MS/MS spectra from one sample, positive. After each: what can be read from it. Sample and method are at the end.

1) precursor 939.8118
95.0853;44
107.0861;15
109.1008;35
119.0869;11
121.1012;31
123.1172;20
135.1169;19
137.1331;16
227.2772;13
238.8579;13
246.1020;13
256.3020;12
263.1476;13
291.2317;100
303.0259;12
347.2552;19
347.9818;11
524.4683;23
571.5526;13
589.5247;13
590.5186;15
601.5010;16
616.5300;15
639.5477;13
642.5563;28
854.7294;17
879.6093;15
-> Tentative composition C59H107N2O6+. This ion alone may not settle the call. RT = 27.6 min.
Annotated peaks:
  639.5477 = C41H71N2O3+
  616.5300 = C39H70NO4+
  590.5186 = C40H66N2O+•
  524.4683 = C32H62NO4+
  347.2552 = C17H35N2O5+
  291.2317 = C19H31O2+
  137.1331 = C10H17+
  135.1169 = C10H15+
  123.1172 = C9H15+
  121.1012 = C9H13+
  109.1008 = C8H13+
  107.0861 = C8H11+
  95.0853 = C7H11+

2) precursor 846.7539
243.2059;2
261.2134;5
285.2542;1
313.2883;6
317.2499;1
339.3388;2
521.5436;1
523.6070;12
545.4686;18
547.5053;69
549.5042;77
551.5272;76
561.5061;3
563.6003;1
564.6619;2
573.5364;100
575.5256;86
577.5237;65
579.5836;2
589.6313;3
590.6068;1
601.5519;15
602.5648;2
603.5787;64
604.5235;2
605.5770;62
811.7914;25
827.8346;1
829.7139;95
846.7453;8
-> Tentative composition C53H100NO6+. RT = 27.5 min

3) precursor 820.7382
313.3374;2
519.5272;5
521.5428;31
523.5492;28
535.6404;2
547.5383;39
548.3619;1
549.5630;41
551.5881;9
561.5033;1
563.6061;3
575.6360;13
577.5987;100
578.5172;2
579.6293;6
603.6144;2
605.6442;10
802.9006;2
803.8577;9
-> The ion is C51H98NO6+. A better scan would help confirm this. RT = 27.4 min

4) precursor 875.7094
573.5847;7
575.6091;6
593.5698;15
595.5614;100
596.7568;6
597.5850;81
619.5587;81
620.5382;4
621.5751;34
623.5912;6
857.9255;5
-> The ion is C55H96NaO6+. A better scan would help confirm this. RT = 26.9 min

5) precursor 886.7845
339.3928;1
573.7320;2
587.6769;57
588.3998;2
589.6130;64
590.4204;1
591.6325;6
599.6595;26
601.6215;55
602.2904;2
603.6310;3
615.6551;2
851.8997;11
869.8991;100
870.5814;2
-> Tentative composition C56H104NO6+. RT = 27.5 min

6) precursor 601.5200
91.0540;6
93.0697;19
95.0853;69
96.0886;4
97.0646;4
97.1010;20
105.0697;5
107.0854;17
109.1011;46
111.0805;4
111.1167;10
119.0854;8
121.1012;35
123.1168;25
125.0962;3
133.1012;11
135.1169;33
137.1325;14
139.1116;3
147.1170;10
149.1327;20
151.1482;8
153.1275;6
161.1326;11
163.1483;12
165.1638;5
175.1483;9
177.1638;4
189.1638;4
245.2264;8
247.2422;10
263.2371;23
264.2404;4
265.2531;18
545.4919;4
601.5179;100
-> Likely formula C39H70O5 ([M+H-H2O]+, ion C39H69O4+). RT = 27.3 min.
Annotated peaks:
  601.5179 = C39H69O4+ (precursor)
  545.4919 = C36H65O3+ (loss of C3H4O)
  265.2531 = C18H33O+
  263.2371 = C18H31O+
  247.2422 = C18H31+
  245.2264 = C18H29+
  189.1638 = C14H21+
  177.1638 = C13H21+
  175.1483 = C13H19+
  165.1638 = C12H21+
  163.1483 = C12H19+
  161.1326 = C12H17+
  153.1275 = C10H17O+
  151.1482 = C11H19+
  149.1327 = C11H17+
  147.1170 = C11H15+
  139.1116 = C9H15O+
  137.1325 = C10H17+
  135.1169 = C10H15+
  133.1012 = C10H13+
  125.0962 = C8H13O+
  123.1168 = C9H15+
  121.1012 = C9H13+
  119.0854 = C9H11+
  111.1167 = C8H15+
  111.0805 = C7H11O+
  109.1011 = C8H13+
  107.0854 = C8H11+
  105.0697 = C8H9+
  97.1010 = C7H13+
  97.0646 = C6H9O+
  95.0853 = C7H11+
  93.0697 = C7H9+
  91.0540 = C7H7+

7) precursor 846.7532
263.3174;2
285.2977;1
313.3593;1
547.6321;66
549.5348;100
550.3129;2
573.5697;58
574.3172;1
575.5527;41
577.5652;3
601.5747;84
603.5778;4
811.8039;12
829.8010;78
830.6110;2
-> Tentative composition C53H100NO6+. A better scan would help confirm this. RT = 27.2 min

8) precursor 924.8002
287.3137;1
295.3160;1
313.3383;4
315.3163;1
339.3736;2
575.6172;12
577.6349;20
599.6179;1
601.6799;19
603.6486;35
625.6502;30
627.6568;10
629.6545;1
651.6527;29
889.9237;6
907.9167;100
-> The ion is C59H106NO6+. A better scan would help confirm this. RT = 27.6 min

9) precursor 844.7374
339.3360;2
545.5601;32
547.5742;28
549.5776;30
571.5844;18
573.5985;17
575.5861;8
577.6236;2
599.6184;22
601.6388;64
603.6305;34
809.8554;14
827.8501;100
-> Tentative composition C53H98NO6+. RT = 26.9 min

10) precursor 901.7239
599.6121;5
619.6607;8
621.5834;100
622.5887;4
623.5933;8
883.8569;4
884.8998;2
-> Tentative composition C57H98NaO6+. RT = 26.9 min.
Annotated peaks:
  621.5834 = C40H77O4+

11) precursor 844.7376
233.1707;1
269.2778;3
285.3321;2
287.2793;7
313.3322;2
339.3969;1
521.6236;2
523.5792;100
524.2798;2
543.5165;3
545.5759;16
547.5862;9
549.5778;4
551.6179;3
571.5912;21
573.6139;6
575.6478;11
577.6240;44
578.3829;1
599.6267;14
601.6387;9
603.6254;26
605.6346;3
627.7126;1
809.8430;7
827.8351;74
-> Tentative composition C53H98NO6+. A better scan would help confirm this. RT = 27.1 min

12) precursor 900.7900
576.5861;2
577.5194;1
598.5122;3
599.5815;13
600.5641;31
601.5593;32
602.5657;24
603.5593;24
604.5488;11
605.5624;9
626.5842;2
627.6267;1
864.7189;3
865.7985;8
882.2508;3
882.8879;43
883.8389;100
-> Tentative composition C57H104NO6+. What was isolated is the M+2 isotope of that ion. RT = 27.4 min

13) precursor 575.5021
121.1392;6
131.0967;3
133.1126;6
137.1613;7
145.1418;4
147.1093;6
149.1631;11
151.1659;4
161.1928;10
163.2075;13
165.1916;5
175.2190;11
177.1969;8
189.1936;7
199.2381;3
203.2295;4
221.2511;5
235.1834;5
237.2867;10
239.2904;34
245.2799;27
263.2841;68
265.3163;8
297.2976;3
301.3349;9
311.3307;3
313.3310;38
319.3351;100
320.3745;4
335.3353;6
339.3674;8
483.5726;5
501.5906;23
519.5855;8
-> The ion is C37H67O4+. A better scan would help confirm this. RT = 27.3 min

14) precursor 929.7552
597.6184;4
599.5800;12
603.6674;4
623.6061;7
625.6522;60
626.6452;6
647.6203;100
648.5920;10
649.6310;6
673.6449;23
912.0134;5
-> The ion is C59H102NaO6+. A better scan would help confirm this. RT = 27.6 min

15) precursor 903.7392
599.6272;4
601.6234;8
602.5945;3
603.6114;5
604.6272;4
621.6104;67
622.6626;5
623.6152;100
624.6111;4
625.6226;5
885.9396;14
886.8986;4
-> The ion is C57H100NaO6+. A better scan would help confirm this. RT = 27.3 min

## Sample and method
Source: Homo sapiens
MS platform: LTQ Velos ETD
Study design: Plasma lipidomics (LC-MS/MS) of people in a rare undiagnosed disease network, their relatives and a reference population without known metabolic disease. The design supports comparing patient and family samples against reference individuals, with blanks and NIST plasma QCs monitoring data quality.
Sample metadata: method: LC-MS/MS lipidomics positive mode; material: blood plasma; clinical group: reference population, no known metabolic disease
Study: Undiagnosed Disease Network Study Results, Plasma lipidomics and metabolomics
